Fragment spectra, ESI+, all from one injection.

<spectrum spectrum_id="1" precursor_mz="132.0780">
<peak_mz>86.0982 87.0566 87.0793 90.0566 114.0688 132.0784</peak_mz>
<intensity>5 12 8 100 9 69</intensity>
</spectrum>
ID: [M+H]+ of C4H9N3O2, probably Creatine, CN(CC(=O)O)C(=N)N. This scan alone may not settle the call. It comes off at 0.3 min.
Peak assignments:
- 87.0566 C3H7N2O+
- 90.0566 C3H8NO2+
- 114.0688 C4H8N3O+
- 132.0784 C4H10N3O2+ (precursor)
Candidates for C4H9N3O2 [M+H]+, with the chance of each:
- Creatine, CN(CC(=O)O)C(=N)N, p=0.72
- something else, p=0.28

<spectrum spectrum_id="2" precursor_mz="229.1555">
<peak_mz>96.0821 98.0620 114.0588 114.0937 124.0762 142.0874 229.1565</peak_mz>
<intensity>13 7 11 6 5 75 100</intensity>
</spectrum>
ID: [M]+ of C11H21N2O3; best candidate, uncertain: Tmap, CC(C(=O)N1CCCC1C(=O)[O-])[N+](C)(C)C. It comes off at 0.4 min.
Peak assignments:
- 96.0821 C6H10N+
- 98.0620 C5H8NO+
- 114.0937 C6H12NO+
- 124.0762 C7H10NO+
- 142.0874 C7H12NO2+
- 229.1565 C11H21N2O3+ (precursor)
Candidates, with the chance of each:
- Tmap, CC(C(=O)N1CCCC1C(=O)[O-])[N+](C)(C)C as [M]+, p=0.68
- C[N+](C)(C)CCC(=O)N1CCCC1C(=O)O as [M]+ (in silico), p=0.03
- something else, p=0.29

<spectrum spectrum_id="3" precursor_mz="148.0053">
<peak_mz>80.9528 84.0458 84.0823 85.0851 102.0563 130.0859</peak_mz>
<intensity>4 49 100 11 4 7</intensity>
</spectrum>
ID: Tentative composition C4H6NO3S+. This scan alone may not settle the call. Some main peaks are unassigned, so the spectrum may be mixed. It comes off at 0.2 min.

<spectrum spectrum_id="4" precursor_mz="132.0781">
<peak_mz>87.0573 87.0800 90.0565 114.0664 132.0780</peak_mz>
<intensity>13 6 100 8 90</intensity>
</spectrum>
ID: [M+H]+ of C4H9N3O2, probably Creatine, CN(CC(=O)O)C(=N)N. This scan alone may not settle the call. It comes off at 0.3 min.
Peak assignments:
- 87.0573 C3H7N2O+
- 90.0565 C3H8NO2+
- 114.0664 C4H8N3O+
- 132.0780 C4H10N3O2+ (precursor)
Candidates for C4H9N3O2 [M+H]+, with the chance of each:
- Creatine, CN(CC(=O)O)C(=N)N, p=0.73
- something else, p=0.27

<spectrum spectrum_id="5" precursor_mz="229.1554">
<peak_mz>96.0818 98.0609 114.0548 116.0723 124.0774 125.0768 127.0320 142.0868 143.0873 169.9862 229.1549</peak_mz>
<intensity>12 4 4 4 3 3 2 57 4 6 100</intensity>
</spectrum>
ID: [M]+ of C11H21N2O3; best candidate, uncertain: Tmap, CC(C(=O)N1CCCC1C(=O)[O-])[N+](C)(C)C. It comes off at 0.3 min.
Peak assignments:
- 96.0818 C6H10N+
- 98.0609 C5H8NO+
- 114.0548 C5H8NO2+
- 116.0723 C5H10NO2+
- 124.0774 C7H10NO+
- 142.0868 C7H12NO2+
- 229.1549 C11H21N2O3+ (precursor)
Candidates, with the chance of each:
- Tmap, CC(C(=O)N1CCCC1C(=O)[O-])[N+](C)(C)C as [M]+, p=0.67
- C[N+](C)(C)CCC(=O)N1CCCC1C(=O)O as [M]+ (in silico), p=0.03
- something else, p=0.30

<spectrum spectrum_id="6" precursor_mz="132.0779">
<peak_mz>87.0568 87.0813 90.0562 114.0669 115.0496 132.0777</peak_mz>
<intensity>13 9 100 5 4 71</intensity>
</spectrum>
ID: [M+H]+ of C4H9N3O2, probably Creatine, CN(CC(=O)O)C(=N)N. Likely class: Carboxylic acids and derivatives. It comes off at 0.3 min.
Peak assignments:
- 87.0568 C3H7N2O+
- 90.0562 C3H8NO2+
- 114.0669 C4H8N3O+
- 132.0777 C4H10N3O2+ (precursor)
Candidates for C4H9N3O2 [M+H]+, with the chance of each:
- Creatine, CN(CC(=O)O)C(=N)N, p=0.86
- something else, p=0.14

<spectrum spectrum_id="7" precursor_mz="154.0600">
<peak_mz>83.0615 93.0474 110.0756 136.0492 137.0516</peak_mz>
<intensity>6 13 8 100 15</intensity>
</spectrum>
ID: Ion formula C6H8N3O2+; adduct and structure open. This scan alone may not settle the call. It comes off at 0.3 min.

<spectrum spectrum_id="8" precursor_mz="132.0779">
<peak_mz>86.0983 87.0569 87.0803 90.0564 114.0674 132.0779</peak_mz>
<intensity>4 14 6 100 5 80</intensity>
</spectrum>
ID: [M+H]+ of C4H9N3O2; best candidate, uncertain: Creatine, CN(CC(=O)O)C(=N)N. This scan alone may not settle the call. It comes off at 0.4 min.
Peak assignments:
- 87.0569 C3H7N2O+
- 90.0564 C3H8NO2+
- 114.0674 C4H8N3O+
- 132.0779 C4H10N3O2+ (precursor)
Candidates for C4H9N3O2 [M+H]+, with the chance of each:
- Creatine, CN(CC(=O)O)C(=N)N, p=0.68
- something else, p=0.32

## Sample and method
Sample origin: Mus musculus
Acquired on: maXis
Preparation in this study: Two-step extraction: 50% methanol then 3:1 dichloromethane:methanol. Kinetex C8 50x2.1 mm column, water and acetonitrile with 0.1% formic acid, maXis QTOF mass spectrometer.
Material: heart tissue
Health: uninfected control
Dataset: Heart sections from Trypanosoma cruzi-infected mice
